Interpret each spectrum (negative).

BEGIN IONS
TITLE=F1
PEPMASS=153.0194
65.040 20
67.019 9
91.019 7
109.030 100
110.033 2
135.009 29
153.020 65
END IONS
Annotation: Mass differences fit H2O to 135.009, CO2 to 109.030. Tentative composition C7H5O4-. The call may need more than this one scan. Confidence 0.80. Collision energy 27.5.
Candidates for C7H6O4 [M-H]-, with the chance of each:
- 2-hydroxy-4-oxocyclohexa-1,5-diene-1-carboxylic acid, O=C1C=CC(C(=O)O)=C(O)C1, p=0.11
- 2,3-Dihydroxybenzoic acid, O=C(O)c1cccc(O)c1O, p=0.03
- 2,6-Dihydroxybenzoic acid, O=C(O)c1c(O)cccc1O, p=0.03
- something else, p=0.83

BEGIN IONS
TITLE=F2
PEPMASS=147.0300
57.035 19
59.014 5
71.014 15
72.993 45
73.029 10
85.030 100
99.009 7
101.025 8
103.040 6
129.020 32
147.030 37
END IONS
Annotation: Mass differences fit H2O to 129.020. Tentative composition C5H7O5-. The call may need more than this one scan. Confidence 0.84. Collision energy 27.5.

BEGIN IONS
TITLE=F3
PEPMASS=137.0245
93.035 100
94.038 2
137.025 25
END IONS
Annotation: Mass differences fit CO2 to 93.035. [M-H]- of C7H6O3; best candidate, uncertain: Salicylic acid, O=C(O)c1ccccc1O. Confidence 0.52. Collision energy 27.5.
Candidates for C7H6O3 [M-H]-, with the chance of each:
- Salicylic acid, O=C(O)c1ccccc1O, p=0.52
- 4-Hydroxybenzoic acid, O=C(O)c1ccc(O)cc1, p=0.18
- O=C(O)C1=CC(=CO)C=C1, p=0.05
- something else, p=0.25

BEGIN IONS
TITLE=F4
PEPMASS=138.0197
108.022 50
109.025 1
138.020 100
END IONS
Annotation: Likely formula C6H5NO3 ([M-H]-, ion C6H4NO3-). Collision energy 27.5.

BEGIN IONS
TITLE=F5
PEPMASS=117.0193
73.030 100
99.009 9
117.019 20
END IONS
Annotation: Mass differences fit CO2 to 73.030. Likely Succinic acid, O=C(O)CCC(=O)O (C4H6O4, [M-H]-). Confidence 0.72. Collision energy 27.5.
Candidates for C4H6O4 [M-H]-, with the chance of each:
- Succinic acid, O=C(O)CCC(=O)O, p=0.72
- something else, p=0.28

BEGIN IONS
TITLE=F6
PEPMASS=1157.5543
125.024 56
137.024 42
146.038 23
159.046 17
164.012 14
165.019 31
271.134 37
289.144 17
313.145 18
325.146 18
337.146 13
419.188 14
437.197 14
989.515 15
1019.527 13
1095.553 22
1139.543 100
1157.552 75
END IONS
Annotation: Mass differences fit H2O to 1139.543. By mass alone: 125.024 C6H5O3-. Collision energy 27.5.

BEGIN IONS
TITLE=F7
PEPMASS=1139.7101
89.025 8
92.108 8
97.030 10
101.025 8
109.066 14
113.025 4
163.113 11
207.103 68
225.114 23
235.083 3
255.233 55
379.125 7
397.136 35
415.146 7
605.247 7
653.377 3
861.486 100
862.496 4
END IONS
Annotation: By mass alone: 163.113 C11H15O-, 109.066 C7H9O-, 97.030 C5H5O2-. Collision energy 27.5.

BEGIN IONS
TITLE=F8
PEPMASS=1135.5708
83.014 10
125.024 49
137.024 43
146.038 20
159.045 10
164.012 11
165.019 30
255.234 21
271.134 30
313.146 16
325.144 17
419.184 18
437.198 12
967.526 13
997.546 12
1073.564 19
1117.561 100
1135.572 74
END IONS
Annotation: Mass differences fit H2O to 1117.561. By mass alone: 125.024 C6H5O3-, 83.014 C4H3O2-. Collision energy 27.5.

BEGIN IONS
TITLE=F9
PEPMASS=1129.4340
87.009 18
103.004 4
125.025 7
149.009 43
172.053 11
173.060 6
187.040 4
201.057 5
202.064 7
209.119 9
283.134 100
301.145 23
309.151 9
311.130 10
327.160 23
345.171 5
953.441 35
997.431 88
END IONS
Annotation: By mass alone: 125.025 C6H5O3-, 87.009 C3H3O3-. Collision energy 27.5.

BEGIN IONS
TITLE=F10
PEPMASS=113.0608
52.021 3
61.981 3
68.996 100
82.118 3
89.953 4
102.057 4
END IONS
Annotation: Ion formula C6H9O2-; adduct and structure open. Much of the strong signal is not assigned to this ion. Collision energy 27.5.

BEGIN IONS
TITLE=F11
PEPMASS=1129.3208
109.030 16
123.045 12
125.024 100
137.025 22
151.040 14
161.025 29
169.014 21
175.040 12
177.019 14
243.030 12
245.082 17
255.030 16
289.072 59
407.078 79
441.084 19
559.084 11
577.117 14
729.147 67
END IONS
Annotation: By mass alone: 125.024 C6H5O3-, 123.045 C7H7O2-, 109.030 C6H5O2-. Collision energy 27.5.

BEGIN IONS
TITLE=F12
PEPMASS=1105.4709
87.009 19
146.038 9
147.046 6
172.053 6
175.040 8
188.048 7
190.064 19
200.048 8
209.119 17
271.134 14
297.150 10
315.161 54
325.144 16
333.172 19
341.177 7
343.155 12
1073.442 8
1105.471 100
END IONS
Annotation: By mass alone: 87.009 C3H3O3-. Collision energy 27.5.

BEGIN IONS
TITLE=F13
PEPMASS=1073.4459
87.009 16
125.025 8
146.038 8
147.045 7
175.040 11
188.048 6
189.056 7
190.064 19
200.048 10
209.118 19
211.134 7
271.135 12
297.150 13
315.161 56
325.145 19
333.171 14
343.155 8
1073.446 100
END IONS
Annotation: By mass alone: 125.025 C6H5O3-, 87.009 C3H3O3-. Collision energy 27.5.

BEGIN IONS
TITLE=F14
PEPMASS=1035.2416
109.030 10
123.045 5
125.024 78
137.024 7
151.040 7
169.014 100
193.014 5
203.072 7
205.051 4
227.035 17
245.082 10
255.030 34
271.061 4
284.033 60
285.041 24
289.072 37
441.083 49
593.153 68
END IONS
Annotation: By mass alone: 125.024 C6H5O3-, 109.030 C6H5O2-. Collision energy 27.5.

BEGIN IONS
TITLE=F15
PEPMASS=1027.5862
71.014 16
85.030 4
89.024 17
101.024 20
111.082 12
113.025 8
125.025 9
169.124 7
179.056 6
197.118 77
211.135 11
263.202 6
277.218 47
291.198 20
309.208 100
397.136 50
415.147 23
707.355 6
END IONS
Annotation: By mass alone: 101.024 C4H5O3-, 89.024 C3H5O3-, 71.014 C3H3O2-. Commonly read as 89.024 (lactate), though other structures fit. Collision energy 27.5.

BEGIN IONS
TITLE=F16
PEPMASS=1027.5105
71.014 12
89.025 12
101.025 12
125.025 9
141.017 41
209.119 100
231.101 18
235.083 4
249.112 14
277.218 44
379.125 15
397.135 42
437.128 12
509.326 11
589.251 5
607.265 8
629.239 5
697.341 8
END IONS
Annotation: Tentative composition C51H79O21-. Confidence 0.82. Collision energy 27.5.

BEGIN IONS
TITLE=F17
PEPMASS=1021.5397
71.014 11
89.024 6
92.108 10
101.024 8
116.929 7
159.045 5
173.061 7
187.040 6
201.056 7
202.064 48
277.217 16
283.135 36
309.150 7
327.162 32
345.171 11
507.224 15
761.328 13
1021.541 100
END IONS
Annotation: By mass alone: 101.024 C4H5O3-, 89.024 C3H5O3-, 71.014 C3H3O2-. Collision energy 27.5.

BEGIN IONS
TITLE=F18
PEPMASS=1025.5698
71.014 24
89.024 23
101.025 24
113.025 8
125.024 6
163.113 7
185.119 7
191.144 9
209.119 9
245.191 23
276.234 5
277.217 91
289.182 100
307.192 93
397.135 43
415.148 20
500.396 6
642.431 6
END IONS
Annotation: By mass alone: 101.025 C4H5O3-, 89.024 C3H5O3-, 71.014 C3H3O2-. Commonly read as 89.024 (lactate), though other structures fit. Collision energy 27.5.

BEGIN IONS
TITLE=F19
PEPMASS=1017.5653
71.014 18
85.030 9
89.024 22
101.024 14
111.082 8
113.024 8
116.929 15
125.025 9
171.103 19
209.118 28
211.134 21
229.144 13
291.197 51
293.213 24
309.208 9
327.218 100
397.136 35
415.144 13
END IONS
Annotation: By mass alone: 171.103 C9H15O3-, 89.024 C3H5O3-, 71.014 C3H3O2-. Commonly read as 89.024 (lactate), though other structures fit. Collision energy 27.5.

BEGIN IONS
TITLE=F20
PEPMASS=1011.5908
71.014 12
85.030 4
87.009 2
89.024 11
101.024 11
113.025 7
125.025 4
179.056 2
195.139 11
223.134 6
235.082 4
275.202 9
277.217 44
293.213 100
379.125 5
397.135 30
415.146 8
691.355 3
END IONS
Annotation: By mass alone: 101.024 C4H5O3-, 89.024 C3H5O3-, 71.014 C3H3O2-. Collision energy 27.5.

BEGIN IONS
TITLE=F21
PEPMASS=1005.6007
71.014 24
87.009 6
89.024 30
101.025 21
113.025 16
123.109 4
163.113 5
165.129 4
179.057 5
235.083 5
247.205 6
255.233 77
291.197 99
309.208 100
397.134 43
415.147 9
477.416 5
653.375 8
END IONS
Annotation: By mass alone: 101.025 C4H5O3-, 89.024 C3H5O3-, 71.014 C3H3O2-. Commonly read as 89.024 (lactate), though other structures fit. Collision energy 27.5.

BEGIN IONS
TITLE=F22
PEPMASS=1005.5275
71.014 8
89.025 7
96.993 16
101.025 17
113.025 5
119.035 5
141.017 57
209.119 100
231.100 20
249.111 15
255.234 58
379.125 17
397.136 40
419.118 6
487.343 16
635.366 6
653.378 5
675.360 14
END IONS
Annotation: Tentative composition C49H81O21-. Confidence 0.65. Collision energy 27.5.

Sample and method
Study organism: Cercis glabra
Acquired on: Q Exactive
Dataset: Reference metabolome of Cercis glabra, several tissues, redundant spectra removed
